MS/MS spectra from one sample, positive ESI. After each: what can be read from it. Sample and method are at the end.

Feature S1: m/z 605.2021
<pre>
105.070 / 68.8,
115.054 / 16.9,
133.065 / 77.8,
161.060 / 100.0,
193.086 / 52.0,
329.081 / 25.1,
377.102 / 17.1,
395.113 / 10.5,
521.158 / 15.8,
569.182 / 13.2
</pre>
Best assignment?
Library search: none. Tentative formulas, best first: C33H33O11+, score 0.85. The first would be C33H32O11 as [M+H]+. Assuming C33H33O11+: main product ions: 569.182 C33H29O9+, 521.158 C32H25O7+, 395.113 C22H19O7+, 377.102 C22H17O6+, 329.081 C21H13O4+, 193.086 C11H13O3+, 161.060 C10H9O2+, 133.065 C9H9O+, 115.054 C9H7+, 105.070 C8H9+. Retention 4.0 min.

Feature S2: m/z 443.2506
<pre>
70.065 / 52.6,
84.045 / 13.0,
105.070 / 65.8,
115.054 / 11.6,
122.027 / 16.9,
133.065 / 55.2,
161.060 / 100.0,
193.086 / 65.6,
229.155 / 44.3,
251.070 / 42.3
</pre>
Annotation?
Ion C20H35N4O7+, likely [M+H]+ of C20H34N4O7; structure open. Class: Polypeptides. A better scan would help confirm this. (p = 0.85). Retention 4.0 min.
Annotated peaks: 70.065 C4H8N+; 84.045 C4H6NO+; 105.070 C8H9+; 115.054 C9H7+; 133.065 C9H9O+; 161.060 C10H9O2+; 193.086 C11H13O3+; 229.155 C11H21N2O3+

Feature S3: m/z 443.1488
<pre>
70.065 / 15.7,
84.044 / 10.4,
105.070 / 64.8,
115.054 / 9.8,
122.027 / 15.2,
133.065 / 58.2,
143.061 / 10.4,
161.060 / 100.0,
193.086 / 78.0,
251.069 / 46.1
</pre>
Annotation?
Ion C19H27N2O8S+, likely [M+H]+ of C19H26N2O8S; structure open. (p = 0.85). Retention 4.0 min.
Annotated peaks: 70.065 C4H8N+; 84.044 C4H6NO+; 105.070 C8H9+; 115.054 C9H7+; 122.027 C3H8NO2S+; 133.065 C9H9O+; 143.061 C9H7N2+; 161.060 C10H9O2+; 193.086 C11H13O3+
Candidates for C19H26N2O8S [M+H]+, with the chance of each: N-gamma-glutamyl-S-sinapyl-cysteine, COc1cc(C=CCSCC(NC(=O)CCC(N)C(=O)O)C(=O)O)cc(OC)c1O: 0.27; something else: 0.73

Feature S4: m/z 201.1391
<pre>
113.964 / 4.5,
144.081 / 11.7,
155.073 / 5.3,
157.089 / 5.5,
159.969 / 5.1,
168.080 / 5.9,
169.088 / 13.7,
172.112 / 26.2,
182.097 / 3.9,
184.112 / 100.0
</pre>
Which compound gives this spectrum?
Ion C13H17N2+, likely [M+H]+ of C13H16N2; structure open. (p = 0.77). Retention 4.0 min.
Annotated peaks: 144.081 C10H10N+ (loss of C3H7N); 169.088 C12H11N+•; 172.112 C12H14N+ (loss of CH3N); 184.112 C13H14N+ (loss of NH3)

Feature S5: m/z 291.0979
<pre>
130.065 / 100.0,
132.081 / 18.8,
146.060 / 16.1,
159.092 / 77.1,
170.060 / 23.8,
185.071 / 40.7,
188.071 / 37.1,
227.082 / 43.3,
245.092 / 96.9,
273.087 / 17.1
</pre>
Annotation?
Tentatively Malonyltryptophan, O=C(O)CC(=O)NC(Cc1c[nH]c2ccccc12)C(=O)O (C14H14N2O5, [M+H]+). (p = 0.68). Retention 4.1 min.
Annotated peaks: 130.065 C9H8N+; 132.081 C9H10N+; 146.060 C9H8NO+; 159.092 C10H11N2+; 170.060 C11H8NO+; 185.071 C11H9N2O+; 188.071 C11H10NO2+; 227.082 C13H11N2O2+ (loss of CH2O2 + H2O); 245.092 C13H13N2O3+ (loss of CH2O2); 273.087 C14H13N2O4+ (loss of H2O)
Candidates for C14H14N2O5 [M+H]+, with the chance of each: Malonyltryptophan, O=C(O)CC(=O)NC(Cc1c[nH]c2ccccc12)C(=O)O: 0.68; something else: 0.32

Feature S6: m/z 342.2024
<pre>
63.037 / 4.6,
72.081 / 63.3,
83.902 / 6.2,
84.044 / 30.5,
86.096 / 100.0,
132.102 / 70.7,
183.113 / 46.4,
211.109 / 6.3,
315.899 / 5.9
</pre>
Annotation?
Ion C16H28N3O5+, likely [M+H]+ of C16H27N3O5; structure open. Class: Carboxylic acids and derivatives. (p = 0.82). Retention 4.3 min.
Annotated peaks: 72.081 C4H10N+; 84.044 C4H6NO+; 86.096 C5H12N+; 132.102 C6H14NO2+; 183.113 C9H15N2O2+
Candidates for C16H27N3O5 [M+H]+, with the chance of each: CC(C)CC(NC(=O)C(NC(=O)C1CCC(=O)N1)C(C)C)C(=O)O (in silico): 0.09; CCC(C)C(NC(=O)C(NC(=O)C1CCC(=O)N1)C(C)C)C(=O)O (in silico): 0.04; something else: 0.87

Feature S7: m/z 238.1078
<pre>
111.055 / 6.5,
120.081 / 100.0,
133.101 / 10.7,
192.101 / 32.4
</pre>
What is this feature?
Tentatively N-lactoyl-phenylalanine, CC(O)C(=O)NC(Cc1ccccc1)C(=O)O or a related isomer (C12H15NO4, [M+H]+). Class: Carboxylic acids and derivatives. (p = 0.53). Retention 4.3 min.
Annotated peaks: 120.081 C8H10N+; 133.101 C10H13+; 192.101 C11H14NO2+ (loss of CH2O2)
Candidates for C12H15NO4 [M+H]+, with the chance of each: N-lactoyl-phenylalanine, CC(O)C(=O)NC(Cc1ccccc1)C(=O)O: 0.35; 2-[(2-methoxyacetyl)amino]-3-phenylpropanoic acid, COCC(=O)NC(Cc1ccccc1)C(=O)O: 0.08; 2-(ethoxycarbonylamino)-3-phenylpropanoic acid, CCOC(=O)NC(Cc1ccccc1)C(=O)O: 0.03; something else: 0.54

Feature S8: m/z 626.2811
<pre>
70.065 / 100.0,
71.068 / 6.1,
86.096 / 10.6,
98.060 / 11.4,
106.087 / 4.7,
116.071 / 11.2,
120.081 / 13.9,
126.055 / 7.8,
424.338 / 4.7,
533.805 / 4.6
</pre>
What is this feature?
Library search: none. Tentative formulas, best first: C30H44NO13+, score 0.78. Low-mass fragments fit 126.055 C6H8NO2+, 120.081 C8H10N+, 116.071 C5H10NO2+, 98.060 C5H8NO+, 86.096 C5H12N+, 70.065 C4H8N+. Retention 4.4 min.

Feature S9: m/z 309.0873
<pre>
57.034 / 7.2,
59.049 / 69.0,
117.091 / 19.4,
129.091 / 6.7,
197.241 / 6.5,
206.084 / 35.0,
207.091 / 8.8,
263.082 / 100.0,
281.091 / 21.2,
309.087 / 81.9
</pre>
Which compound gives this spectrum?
Tentatively Flazin, O=C(O)c1cc2c([nH]c3ccccc32)c(-c2ccc(CO)o2)n1 (C17H12N2O4, [M+H]+). Class: Harmala alkaloids. (p = 0.65). Retention 5.0 min.
Annotated peaks: 57.034 C3H5O+; 206.084 C14H10N2+•; 207.091 C14H11N2+; 263.082 C16H11N2O2+ (loss of CH2O2); 281.091 C16H13N2O3+ (loss of CO); 309.087 precursor
Candidates for C17H12N2O4 [M+H]+, with the chance of each: Flazin, O=C(O)c1cc2c([nH]c3ccccc32)c(-c2ccc(CO)o2)n1: 0.65; O=C1c2ncccc2-c2[nH]c(=O)c3cc(CO)c(CO)cc3c21: 0.05; something else: 0.30

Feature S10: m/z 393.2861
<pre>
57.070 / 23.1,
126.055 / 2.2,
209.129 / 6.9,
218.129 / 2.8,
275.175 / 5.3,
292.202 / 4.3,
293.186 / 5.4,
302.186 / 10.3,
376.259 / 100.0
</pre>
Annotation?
Tentatively CC(C)(C)C(=O)Nc1cc(NC(=O)C(C)(C)C)cc(NC(=O)C(C)(C)C)c1 (C21H33N3O3, [M+NH4]+). Class: Benzene and substituted derivatives. (p = 0.60). Retention 6.4 min.
Annotated peaks: 57.070 C4H9+; 209.129 C11H17N2O2+; 275.175 C16H23N2O2+; 292.202 C16H26N3O2+; 293.186 C16H25N2O3+; 376.259 C21H34N3O3+ (loss of NH3)
Candidates for C21H33N3O3 [M+NH4]+, with the chance of each: CC(C)(C)C(=O)Nc1cc(NC(=O)C(C)(C)C)cc(NC(=O)C(C)(C)C)c1: 0.60; something else: 0.40

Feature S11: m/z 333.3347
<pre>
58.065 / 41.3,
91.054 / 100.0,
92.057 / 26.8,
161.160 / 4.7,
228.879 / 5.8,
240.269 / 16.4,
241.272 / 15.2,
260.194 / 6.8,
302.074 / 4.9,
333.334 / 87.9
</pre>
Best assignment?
Ion formula probably C23H42N+. What was isolated is the M+1 isotope of that ion. (p = 0.78). Retention 7.1 min.

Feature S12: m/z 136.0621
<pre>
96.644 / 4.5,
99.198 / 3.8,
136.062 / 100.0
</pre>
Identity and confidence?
Ion formula probably C5H6N5+. A better scan would help confirm this. Retention 8.6 min.

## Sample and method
Organism: Homo sapiens
MS platform: Q Exactive
Sample: clinical group: cystic fibrosis
Data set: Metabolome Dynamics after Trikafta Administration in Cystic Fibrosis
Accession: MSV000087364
